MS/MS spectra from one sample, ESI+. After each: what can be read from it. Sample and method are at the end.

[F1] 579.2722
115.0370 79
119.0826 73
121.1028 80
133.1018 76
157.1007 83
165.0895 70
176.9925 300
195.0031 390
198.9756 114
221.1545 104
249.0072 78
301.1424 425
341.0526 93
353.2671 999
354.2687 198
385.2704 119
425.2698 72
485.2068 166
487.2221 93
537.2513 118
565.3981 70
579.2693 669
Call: A weak lead: LPG 22:6, C28H45O9P, [M+Na]+. A better scan would help confirm this. RT = 7.2 min.
Annotated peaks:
  115.0370 = C3H8NaO3+
  133.1018 = C10H13+
  157.1007 = C12H13+
  165.0895 = C8H14NaO2+
  176.9925 = C3H7NaO5P+
  195.0031 = C3H9NaO6P+
  221.1545 = C14H21O2+
  301.1424 = C11H26O7P+
  353.2671 = C19H38NaO4+
  425.2698 = C27H37O4+ loss of CH8NaO5P
  487.2221 = C25H37NaO6P+ loss of C3H8O3
  579.2693 = C28H45NaO9P+ precursor

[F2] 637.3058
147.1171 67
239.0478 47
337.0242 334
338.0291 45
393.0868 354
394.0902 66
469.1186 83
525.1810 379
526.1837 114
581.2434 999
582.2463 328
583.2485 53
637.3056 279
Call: Tentative composition C33H51O8P2+. RT = 8.7 min.
Annotated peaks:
  147.1171 = C11H15+
  239.0478 = C11H12O4P+
  337.0242 = C11H15O8P2+
  393.0868 = C15H23O8P2+
  469.1186 = C21H27O8P2+ loss of C12H24
  525.1810 = C25H35O8P2+ loss of C8H16
  581.2434 = C29H43O8P2+ loss of C4H8
  637.3056 = C33H51O8P2+ precursor
Chance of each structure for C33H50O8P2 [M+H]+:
  CC(C)(C)c1ccc(OP2(=O)OCC3(CO2)COP(=O)(Oc2ccc(C(C)(C)C)cc2C(C)(C)C)OC3)c(C(C)(C)C)c1 0.47
  not listed 0.53

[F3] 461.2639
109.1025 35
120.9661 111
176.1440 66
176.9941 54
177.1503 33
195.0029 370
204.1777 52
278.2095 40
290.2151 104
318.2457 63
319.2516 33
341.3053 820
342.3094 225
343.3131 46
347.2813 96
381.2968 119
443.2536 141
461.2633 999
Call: The ion is C21H43NaO7P+. RT = 8.6 min

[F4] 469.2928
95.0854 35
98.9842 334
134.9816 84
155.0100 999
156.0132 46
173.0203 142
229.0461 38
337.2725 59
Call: A weak lead: LPG O-16:1, C22H45O8P, [M+H]+. RT = 7.8 min.
Annotated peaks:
  98.9842 = H4O4P+
  155.0100 = C3H8O5P+
  173.0203 = C3H10O6P+

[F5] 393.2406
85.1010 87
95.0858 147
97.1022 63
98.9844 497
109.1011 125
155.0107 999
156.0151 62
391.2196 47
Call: The ion is C19H38O6P+. Class: Glycerophospholipids. RT = 7.6 min.
Annotated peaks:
  85.1010 = C6H13+
  95.0858 = C7H11+
  97.1022 = C7H13+
  98.9844 = H4O4P+
  109.1011 = C8H13+
  155.0107 = C3H8O5P+

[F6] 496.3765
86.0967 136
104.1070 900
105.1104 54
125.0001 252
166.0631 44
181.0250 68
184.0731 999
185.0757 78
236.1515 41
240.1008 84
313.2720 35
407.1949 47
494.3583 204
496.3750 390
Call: Likely the lipid LPC O-17:0 (C25H54NO6P, [M+H]+). RT = 7.2 min.
Annotated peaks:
  86.0967 = C5H12N+
  104.1070 = C5H14NO+
  125.0001 = C2H6O4P+
  166.0631 = C5H13NO3P+
  184.0731 = C5H15NO4P+
  496.3750 = C25H55NO6P+ precursor

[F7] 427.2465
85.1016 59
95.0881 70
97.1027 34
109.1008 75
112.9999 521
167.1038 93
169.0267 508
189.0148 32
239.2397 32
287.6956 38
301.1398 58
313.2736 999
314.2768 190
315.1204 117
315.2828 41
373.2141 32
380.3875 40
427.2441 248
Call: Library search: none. No formula scored well. Small ions: 109.1008 C8H13+, 85.1016 C6H13+. RT = 8.3 min

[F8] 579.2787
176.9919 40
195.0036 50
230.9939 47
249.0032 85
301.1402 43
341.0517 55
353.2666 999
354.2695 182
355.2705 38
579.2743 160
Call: Likely the lipid SQMG 16:0 (C25H48O11S, [M+Na]+). RT = 7.3 min.
Annotated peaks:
  230.9939 = C6H8NaO6S+
  341.0517 = C9H18NaO10S+
  353.2666 = C19H38NaO4+

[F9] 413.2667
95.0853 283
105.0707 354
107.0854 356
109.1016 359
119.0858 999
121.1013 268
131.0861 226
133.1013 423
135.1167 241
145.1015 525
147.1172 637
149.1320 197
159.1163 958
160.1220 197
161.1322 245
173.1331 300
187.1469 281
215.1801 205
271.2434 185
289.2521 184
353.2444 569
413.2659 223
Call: Likely formula C24H38O4 ([M+Na]+, ion C24H38NaO4+). RT = 8.7 min.
Annotated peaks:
  95.0853 = C7H11+
  105.0707 = C8H9+
  107.0854 = C8H11+
  109.1016 = C8H13+
  119.0858 = C9H11+
  121.1013 = C9H13+
  131.0861 = C10H11+
  133.1013 = C10H13+
  135.1167 = C10H15+
  145.1015 = C11H13+
  147.1172 = C11H15+
  149.1320 = C11H17+
  159.1163 = C12H15+
  161.1322 = C12H17+
  173.1331 = C13H17+
  215.1801 = C16H23+ loss of C8H15NaO4
  289.2521 = C20H33O+ loss of C4H5NaO3
  353.2444 = C22H34NaO2+ loss of C2H4O2
  413.2659 = C24H38NaO4+ precursor

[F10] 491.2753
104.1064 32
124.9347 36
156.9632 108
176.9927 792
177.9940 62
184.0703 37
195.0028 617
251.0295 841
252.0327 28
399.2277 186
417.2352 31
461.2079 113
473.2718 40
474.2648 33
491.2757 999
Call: A weak lead: LPG O-16:1, C22H45O8P, [M+Na]+. RT = 7.8 min.
Annotated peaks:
  176.9927 = C3H7NaO5P+
  195.0028 = C3H9NaO6P+
  251.0295 = C6H13NaO7P+
  399.2277 = C19H37NaO5P+ loss of C3H8O3
  491.2757 = C22H45NaO8P+ precursor

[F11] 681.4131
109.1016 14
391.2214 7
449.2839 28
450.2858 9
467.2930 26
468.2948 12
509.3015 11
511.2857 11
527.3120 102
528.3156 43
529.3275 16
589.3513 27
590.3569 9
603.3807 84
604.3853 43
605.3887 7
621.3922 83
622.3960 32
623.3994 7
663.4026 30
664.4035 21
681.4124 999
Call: [M+Na]+ of C42H58O6, probably Fucoxanthin, CC(=O)OC1CC(C)(C)C(=C=CC(C)=CC=CC(C)=CC=CC=C(C)C=CC=C(C)C(=O)CC23OC2(C)CC(O)CC3(C)C)C(C)(O)C1. RT = 8.8 min.
Annotated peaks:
  109.1016 = C8H13+
  449.2839 = C33H37O+
  509.3015 = C33H42NaO3+ loss of C9H16O3
  511.2857 = C34H39O4+ loss of C8H19NaO2
  527.3120 = C33H44NaO4+ loss of C9H14O2
  529.3275 = C33H46NaO4+ loss of C9H12O2
  603.3807 = C40H52NaO3+ loss of C2H6O3
  621.3922 = C40H54NaO4+ loss of C2H4O2
  663.4026 = C42H56NaO5+ loss of H2O
  681.4124 = C42H58NaO6+ precursor
Chance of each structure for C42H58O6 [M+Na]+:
  Fucoxanthin, CC(=O)OC1CC(C)(C)C(=C=CC(C)=CC=CC(C)=CC=CC=C(C)C=CC=C(C)C(=O)CC23OC2(C)CC(O)CC3(C)C)C(C)(O)C1 0.81
  CC(=O)OC1CC(C)(C)C2(C=CC(C)=CC=CC(C)=CC=CC=C(C)C=CC=C(C)C(=O)CC34OC3(C)CC(O)CC4(C)C)OC2(C)C1 0.03
  not listed 0.16

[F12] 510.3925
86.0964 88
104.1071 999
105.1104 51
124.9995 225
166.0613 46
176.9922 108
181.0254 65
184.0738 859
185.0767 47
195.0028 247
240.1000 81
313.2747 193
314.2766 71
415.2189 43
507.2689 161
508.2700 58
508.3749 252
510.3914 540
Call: Likely the lipid LPC O-18:0 (C26H56NO6P, [M+H]+). RT = 7.6 min.
Annotated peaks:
  86.0964 = C5H12N+
  104.1071 = C5H14NO+
  124.9995 = C2H6O4P+
  181.0254 = C5H10O5P+
  184.0738 = C5H15NO4P+
  240.1000 = C8H19NO5P+
  313.2747 = C19H37O3+ loss of C7H20NO3P
  510.3914 = C26H57NO6P+ precursor

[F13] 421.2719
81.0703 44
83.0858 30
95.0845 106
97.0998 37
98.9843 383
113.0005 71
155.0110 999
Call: Likely formula C21H41O6P ([M+H]+, ion C21H42O6P+). RT = 8.6 min.
Annotated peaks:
  81.0703 = C6H9+
  98.9843 = H4O4P+
  113.0005 = CH6O4P+
  155.0110 = C3H8O5P+

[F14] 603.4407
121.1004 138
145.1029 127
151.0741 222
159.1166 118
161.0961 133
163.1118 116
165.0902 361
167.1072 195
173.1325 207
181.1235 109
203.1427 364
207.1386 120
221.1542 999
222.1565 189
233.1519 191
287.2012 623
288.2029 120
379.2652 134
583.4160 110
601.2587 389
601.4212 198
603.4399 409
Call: Tentative composition C40H59O4+. A better scan would help confirm this. RT = 7.2 min.
Annotated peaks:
  121.1004 = C9H13+
  159.1166 = C12H15+
  161.0961 = C11H13O+
  163.1118 = C11H15O+
  165.0902 = C10H13O2+
  167.1072 = C10H15O2+
  173.1325 = C13H17+
  203.1427 = C14H19O+
  207.1386 = C13H19O2+
  221.1542 = C14H21O2+
  287.2012 = C19H27O2+
  603.4399 = C40H59O4+ precursor

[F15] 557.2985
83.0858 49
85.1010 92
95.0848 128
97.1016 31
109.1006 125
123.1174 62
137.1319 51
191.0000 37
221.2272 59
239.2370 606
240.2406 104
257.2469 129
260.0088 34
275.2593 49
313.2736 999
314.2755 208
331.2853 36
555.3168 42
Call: A weak lead: SQMG 16:0, C25H48O11S, [M+H]+. RT = 7.3 min.
Annotated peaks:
  83.0858 = C6H11+
  85.1010 = C6H13+
  95.0848 = C7H11+
  109.1006 = C8H13+
  123.1174 = C9H15+
  137.1319 = C10H17+
  221.2272 = C16H29+
  239.2370 = C16H31O+
  257.2469 = C16H33O2+
  275.2593 = C16H35O3+
  313.2736 = C19H37O3+

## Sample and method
Organism: Kyphosus
Acquired on: maXis
Preparation in this study: Digesta homogenized in 50% MeOH/H2O (1:20 w/v), extracted at 4 C, dried, reconstituted with sulfadimethoxine internal standard. Kinetex polar C18 column, water/acetonitrile with 0.1% formic acid, Bruker maXis HD qToF, ESI positive, DDA.
This injection: material: gut digesta; extract: 50% MeOH/H2O; gut section: midgut 4; method: polar C18, ESI positive, DDA, maXis HD
Study: Fishgut Samples from Kona June 2019
